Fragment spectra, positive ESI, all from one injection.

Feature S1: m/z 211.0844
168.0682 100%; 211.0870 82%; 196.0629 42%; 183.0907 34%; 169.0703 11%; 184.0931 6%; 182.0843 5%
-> Likely Pyocyanin, C[n+]1c2ccccc2nc2c([O-])cccc21 (C13H10N2O, [M+H]+). Retention time: 1.6 min.
Peak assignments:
  211.0870 C13H11N2O+ precursor
  183.0907 C12H11N2+
Ranked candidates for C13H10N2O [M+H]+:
  Pyocyanin, C[n+]1c2ccccc2nc2c([O-])cccc21 89%
  other 11%

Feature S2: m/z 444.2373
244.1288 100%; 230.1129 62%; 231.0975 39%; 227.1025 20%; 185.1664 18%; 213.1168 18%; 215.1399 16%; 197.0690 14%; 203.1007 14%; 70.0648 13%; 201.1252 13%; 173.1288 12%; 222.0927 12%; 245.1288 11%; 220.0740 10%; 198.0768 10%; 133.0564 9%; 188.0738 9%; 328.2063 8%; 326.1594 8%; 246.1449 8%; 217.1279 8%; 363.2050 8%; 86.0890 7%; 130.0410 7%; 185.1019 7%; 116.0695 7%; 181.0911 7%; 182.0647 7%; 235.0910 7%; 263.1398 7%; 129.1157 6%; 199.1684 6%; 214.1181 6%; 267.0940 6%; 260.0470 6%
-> Tentative composition C25H34NO6+. This spectrum alone may not be enough to confirm it. Retention time: 1.8 min.
Peak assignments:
  328.2063 C24H26N+
  326.1594 C16H24NO6+
  222.0927 C15H12NO+
  220.0740 C15H10NO+
  201.1252 C14H17O+
  199.1684 C12H23O2+
  198.0768 C9H12NO4+
  182.0647 C5H12NO6+

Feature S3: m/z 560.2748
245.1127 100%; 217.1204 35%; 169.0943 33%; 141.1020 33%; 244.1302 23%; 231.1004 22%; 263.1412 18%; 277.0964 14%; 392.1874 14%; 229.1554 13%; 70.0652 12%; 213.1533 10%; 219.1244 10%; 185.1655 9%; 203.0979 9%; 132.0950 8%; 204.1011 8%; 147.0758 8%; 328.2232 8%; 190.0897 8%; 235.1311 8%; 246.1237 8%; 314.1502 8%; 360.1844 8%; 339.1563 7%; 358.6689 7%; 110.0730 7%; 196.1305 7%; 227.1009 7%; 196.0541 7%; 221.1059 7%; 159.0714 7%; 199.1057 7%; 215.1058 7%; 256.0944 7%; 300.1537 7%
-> Tentatively CC(N)C(=O)N1CCCC1C(=O)NC(Cc1ccccc1)C(=O)N1CCCC1C(=O)NC(CCC(=O)O)C(=O)O or a related isomer (C27H37N5O8, [M+H]+). A better scan would help confirm this. Retention time: 2.2 min.
Peak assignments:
  392.1874 C24H26NO4+
  314.1502 C17H20N3O3+
  277.0964 C17H13N2O2+
  246.1237 C13H16N3O2+
  245.1127 C10H17N2O5+
  231.1004 C14H15O3+
  229.1554 C11H21N2O3+
  215.1058 C14H15O2+
  204.1011 C12H14NO2+
  196.1305 C6H18N3O4+
  196.0541 C4H10N3O6+
  185.1655 C10H21N2O+
  147.0758 C5H11N2O3+
  141.1020 C7H13N2O+
  70.0652 C4H8N+
Ranked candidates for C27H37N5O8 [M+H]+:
  CC(N)C(=O)N1CCCC1C(=O)NC(Cc1ccccc1)C(=O)N1CCCC1C(=O)NC(CCC(=O)O)C(=O)O 65%
  other 35%

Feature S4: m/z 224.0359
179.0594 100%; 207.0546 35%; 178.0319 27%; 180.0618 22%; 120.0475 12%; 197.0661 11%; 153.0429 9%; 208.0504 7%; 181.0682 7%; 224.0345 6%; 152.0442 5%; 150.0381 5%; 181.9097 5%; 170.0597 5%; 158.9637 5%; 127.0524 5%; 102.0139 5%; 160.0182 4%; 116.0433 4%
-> Likely Dihydroaeruginoic acid, O=C(O)C1CSC(c2ccccc2O)=N1 (C10H9NO3S, [M+H]+). Retention time: 3.2 min.
Peak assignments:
  178.0319 C9H8NOS+
  150.0381 C8H8NS+
  127.0524 C10H7+
Ranked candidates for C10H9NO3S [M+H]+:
  Dihydroaeruginoic acid, O=C(O)C1CSC(c2ccccc2O)=N1 77%
  other 23%

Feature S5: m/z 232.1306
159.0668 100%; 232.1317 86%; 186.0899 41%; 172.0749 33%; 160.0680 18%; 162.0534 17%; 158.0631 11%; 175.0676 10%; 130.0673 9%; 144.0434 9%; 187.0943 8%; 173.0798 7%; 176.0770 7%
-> [M+H]+ of C14H17NO2; best candidate, uncertain: 1-hydroxy-2-pentylquinolin-4-one, CCCCCc1cc(=O)c2ccccc2n1O. Retention time: 3.3 min.
Peak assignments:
  232.1317 C14H18NO2+ precursor
  186.0899 C12H12NO+
  172.0749 C11H10NO+
  162.0534 C9H8NO2+
  144.0434 C9H6NO+
Ranked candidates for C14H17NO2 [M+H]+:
  1-hydroxy-2-pentylquinolin-4-one, CCCCCc1cc(=O)c2ccccc2n1O 58%
  other 42%

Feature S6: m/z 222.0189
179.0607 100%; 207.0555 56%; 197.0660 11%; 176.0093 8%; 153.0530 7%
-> Likely metal adduct ion. Retention time: 3.3 min.

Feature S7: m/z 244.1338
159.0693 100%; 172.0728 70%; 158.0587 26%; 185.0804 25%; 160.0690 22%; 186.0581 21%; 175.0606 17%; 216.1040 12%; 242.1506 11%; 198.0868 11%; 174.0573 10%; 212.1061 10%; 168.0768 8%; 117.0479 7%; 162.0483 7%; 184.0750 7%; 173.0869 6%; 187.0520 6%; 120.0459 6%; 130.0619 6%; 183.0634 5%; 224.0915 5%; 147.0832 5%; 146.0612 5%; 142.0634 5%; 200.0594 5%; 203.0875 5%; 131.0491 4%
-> Tentative composition C15H18NO2+. A better scan would help confirm this. Retention time: 3.4 min.

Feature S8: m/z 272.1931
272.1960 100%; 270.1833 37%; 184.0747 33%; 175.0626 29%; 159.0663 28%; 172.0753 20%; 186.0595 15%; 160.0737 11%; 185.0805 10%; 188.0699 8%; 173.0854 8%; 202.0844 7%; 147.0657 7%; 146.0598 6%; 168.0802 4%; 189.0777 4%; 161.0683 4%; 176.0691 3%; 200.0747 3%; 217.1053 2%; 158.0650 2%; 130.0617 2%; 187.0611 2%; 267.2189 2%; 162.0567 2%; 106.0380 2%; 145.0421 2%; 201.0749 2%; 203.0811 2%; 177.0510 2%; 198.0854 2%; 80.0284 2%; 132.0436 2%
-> Probably not a sample metabolite as such: magnesium adduct ion, MgC13H27N3Na+. Retention time: 4.6 min.

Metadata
Source: Pseudomonas aeruginosa
Acquired on: microTOF LC
Preparation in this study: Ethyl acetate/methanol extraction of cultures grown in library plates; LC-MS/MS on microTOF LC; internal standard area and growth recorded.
Strain: PA14
Genotype: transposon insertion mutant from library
Extract: ethyl acetate/methanol
Dataset: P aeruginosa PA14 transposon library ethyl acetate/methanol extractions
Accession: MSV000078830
